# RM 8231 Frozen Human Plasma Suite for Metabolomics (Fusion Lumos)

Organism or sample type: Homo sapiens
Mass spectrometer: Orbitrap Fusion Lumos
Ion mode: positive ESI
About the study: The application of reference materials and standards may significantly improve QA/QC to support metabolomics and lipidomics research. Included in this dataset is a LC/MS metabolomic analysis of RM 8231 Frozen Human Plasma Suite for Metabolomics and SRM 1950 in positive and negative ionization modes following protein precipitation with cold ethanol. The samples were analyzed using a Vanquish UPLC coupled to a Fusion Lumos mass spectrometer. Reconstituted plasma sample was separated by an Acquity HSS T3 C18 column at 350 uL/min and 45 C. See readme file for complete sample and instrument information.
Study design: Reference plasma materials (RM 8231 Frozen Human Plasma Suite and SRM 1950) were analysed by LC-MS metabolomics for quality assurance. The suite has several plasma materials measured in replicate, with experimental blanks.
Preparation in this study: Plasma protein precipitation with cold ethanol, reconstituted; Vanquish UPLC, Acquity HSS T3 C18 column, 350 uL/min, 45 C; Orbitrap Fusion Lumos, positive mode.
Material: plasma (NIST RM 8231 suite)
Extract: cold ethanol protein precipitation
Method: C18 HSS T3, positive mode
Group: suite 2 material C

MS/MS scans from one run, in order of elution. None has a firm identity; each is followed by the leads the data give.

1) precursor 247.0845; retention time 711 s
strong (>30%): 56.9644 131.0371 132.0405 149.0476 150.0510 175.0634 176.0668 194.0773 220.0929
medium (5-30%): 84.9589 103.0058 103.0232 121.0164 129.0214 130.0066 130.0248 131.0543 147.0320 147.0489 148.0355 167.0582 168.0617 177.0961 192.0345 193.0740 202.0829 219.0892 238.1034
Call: Probably not a sample metabolite as such: calcium adduct ion, CaC9H19O5+. A better scan would help confirm this.

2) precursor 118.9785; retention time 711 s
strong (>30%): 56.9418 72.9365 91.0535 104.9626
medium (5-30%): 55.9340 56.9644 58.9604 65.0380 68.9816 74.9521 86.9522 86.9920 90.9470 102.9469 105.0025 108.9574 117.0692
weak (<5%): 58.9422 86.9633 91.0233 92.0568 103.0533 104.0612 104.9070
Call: Probably not a sample metabolite as such: iron adduct ion, FeC2H7O2+.

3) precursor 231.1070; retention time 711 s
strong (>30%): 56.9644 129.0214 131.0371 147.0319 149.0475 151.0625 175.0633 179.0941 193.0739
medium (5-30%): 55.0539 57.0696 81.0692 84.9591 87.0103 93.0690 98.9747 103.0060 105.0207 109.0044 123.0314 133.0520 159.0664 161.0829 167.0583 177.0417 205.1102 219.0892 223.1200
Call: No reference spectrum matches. Formula: undetermined.

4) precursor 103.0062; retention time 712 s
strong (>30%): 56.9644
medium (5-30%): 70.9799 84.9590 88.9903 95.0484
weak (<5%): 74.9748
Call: Likely inorganic or metal-containing ion.

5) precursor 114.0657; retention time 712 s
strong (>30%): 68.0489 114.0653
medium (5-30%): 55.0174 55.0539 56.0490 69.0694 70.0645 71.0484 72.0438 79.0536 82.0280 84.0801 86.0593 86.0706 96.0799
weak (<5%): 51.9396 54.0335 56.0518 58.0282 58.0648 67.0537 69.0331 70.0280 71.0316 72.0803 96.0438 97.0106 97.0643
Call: C4H8N3O+; most likely C4H7N3O as [M+H]+. No structure assigned.

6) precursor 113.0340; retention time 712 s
strong (>30%): 70.0282 [C3H4NO+ (HNCO lost)] 96.0073 [C4H2NO2+ (NH3 lost)] 113.0338 [C4H5N2O2+ precursor]
medium (5-30%): 56.9644 67.0537 68.0126 [C3H2NO+ (CH3NO lost)] 69.0442 [C3H5N2+ (CO2 lost)] 70.0646 95.0234 [C4H3N2O+ (H2O lost)]
weak (<5%): 53.0019 62.9285 71.0486 96.0437
Call: Tentatively Uracil, O=c1cc[nH]c(=O)[nH]1 (C4H4N2O2, [M+H]+). Likely class: Diazines.
Structure candidates for C4H4N2O2 [M+H]+, most likely first: Uracil, O=c1cc[nH]c(=O)[nH]1 61% | something else 39%

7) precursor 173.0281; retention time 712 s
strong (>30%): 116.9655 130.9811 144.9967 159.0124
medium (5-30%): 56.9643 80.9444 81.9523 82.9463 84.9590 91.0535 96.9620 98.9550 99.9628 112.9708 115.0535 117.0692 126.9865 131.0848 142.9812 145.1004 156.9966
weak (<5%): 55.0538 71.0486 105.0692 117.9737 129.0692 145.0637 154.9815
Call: Likely inorganic or metal-containing ion. A better scan would help confirm this.

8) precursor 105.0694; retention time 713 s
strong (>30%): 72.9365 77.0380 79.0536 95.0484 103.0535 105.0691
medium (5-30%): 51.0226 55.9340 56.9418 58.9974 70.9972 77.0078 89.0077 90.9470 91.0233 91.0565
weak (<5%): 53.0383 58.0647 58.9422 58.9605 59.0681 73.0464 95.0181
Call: Best ion formula, uncertain: C8H9+.

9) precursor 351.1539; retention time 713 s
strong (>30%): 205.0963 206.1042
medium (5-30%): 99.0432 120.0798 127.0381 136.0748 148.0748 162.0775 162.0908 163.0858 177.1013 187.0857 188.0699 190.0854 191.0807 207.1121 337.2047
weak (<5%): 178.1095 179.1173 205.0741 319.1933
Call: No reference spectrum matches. Formula: undetermined. Precursor loses C6H10O4 to 205.0963. Small ions: 136.0748 C8H10NO+, 127.0381 C6H7O3+, 120.0798 C8H10N+, 99.0432 C5H7O2+. Possible markers: 136.0748 (tyrosine immonium).

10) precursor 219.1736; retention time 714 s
strong (>30%): 203.1420 [C14H19O+ (CH4 lost)] 219.1735 [C15H23O+ precursor]
medium (5-30%): 55.0538 [C4H7+ (C11H16O lost)] 56.9643 67.0536 [C5H7+ (C10H16O lost)] 69.0692 [C5H9+ (C10H14O lost)] 79.0534 [C6H7+ (C9H16O lost)] 81.0691 [C6H9+ (C9H14O lost)] 84.9590 91.0534 [C7H7+ (C8H16O lost)] 93.0691 [C7H9+ (C8H14O lost)] 95.0484 [C6H7O+ (C9H16 lost)] 105.0442 105.0693 [C8H9+ (C7H14O lost)] 107.0483 [C7H7O+ (C8H16 lost)] 107.0845 [C8H11+ (C7H12O lost)] 117.0691 [C9H9+ (C6H14O lost)] 119.0848 [C9H11+ (C6H12O lost)] 121.1003 [C9H13+ (C6H10O lost)] 131.0847 [C10H11+ (C5H12O lost)] 133.1001 [C10H13+ (C5H10O lost)] 135.1160 [C10H15+ (C5H8O lost)] 145.1004 [C11H13+ (C4H10O lost)] 155.0845 161.1314 [C12H17+ (C3H6O lost)] 163.0743 173.0952
weak (<5%): 149.0478
Call: Tentatively 3,5-Di-tert-butyl-4-hydroxybenzyl alcohol, CC(C)(C)c1cc(CO)cc(C(C)(C)C)c1O (C15H24O2, [M+H-H2O]+).
Structure candidates for C15H24O2 [M+H-H2O]+, most likely first: 3,5-Di-tert-butyl-4-hydroxybenzyl alcohol, CC(C)(C)c1cc(CO)cc(C(C)(C)C)c1O 69% | 2,6-di-tert-butyl-4-methoxyphenol, COc1cc(C(C)(C)C)c(O)c(C(C)(C)C)c1 6% | 2,5-Di-tert-butyl-4-methoxyphenol, COc1cc(C(C)(C)C)c(O)cc1C(C)(C)C 4% | something else 21%

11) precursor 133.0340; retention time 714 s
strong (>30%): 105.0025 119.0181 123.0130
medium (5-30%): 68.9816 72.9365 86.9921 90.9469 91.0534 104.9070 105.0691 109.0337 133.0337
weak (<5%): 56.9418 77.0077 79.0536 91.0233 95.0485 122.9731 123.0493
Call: Probably not a sample metabolite as such: magnesium adduct ion, MgC3H9O4+.

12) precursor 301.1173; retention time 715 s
strong (>30%): 227.1169 [C14H15N2O+ (C2H2O3 lost)] 241.0961 [C14H13N2O2+ (C2H4O2 lost)] 255.1119 [C15H15N2O2+ (CH2O2 lost)]
medium (5-30%): 199.1218 [C13H15N2+ (C3H2O4 lost)] 210.0903 [C14H12NO+ (C2H5NO3 lost)] 212.0937 213.1014 [C13H13N2O+ (C3H4O3 lost)] 225.0650 [C13H9N2O2+ (C3H8O2 lost)] 226.0728 [C13H10N2O2+•] 227.0806 [C13H11N2O2+ (C3H6O2 lost)] 229.0963 [C13H13N2O2+ (C3H4O2 lost)] 240.0884 [C14H12N2O2+•] 245.0687 283.1069
weak (<5%): 55.0173 198.0778 209.1065 227.0582 239.0805 301.1180 [C16H17N2O4+ precursor]
Call: C16H17N2O4+; most likely C16H16N2O4 as [M+H]+. No structure assigned.

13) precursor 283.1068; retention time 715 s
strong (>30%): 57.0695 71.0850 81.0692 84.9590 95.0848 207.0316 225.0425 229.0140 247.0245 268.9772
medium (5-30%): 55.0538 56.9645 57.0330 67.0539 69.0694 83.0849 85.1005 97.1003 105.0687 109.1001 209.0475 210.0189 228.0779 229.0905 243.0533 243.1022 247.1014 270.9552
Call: Composition C16H15N2O3+; not identified further. A better scan would help confirm this.

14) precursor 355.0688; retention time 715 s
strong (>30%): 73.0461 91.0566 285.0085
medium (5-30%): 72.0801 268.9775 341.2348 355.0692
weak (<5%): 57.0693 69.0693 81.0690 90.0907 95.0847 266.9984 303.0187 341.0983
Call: Likely siloxane background ion.

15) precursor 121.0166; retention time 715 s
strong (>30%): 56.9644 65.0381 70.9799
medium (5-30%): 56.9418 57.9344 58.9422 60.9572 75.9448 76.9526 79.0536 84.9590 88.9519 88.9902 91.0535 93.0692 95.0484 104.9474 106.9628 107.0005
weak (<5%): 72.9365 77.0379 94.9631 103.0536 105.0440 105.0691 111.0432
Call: Likely inorganic or metal-containing ion.
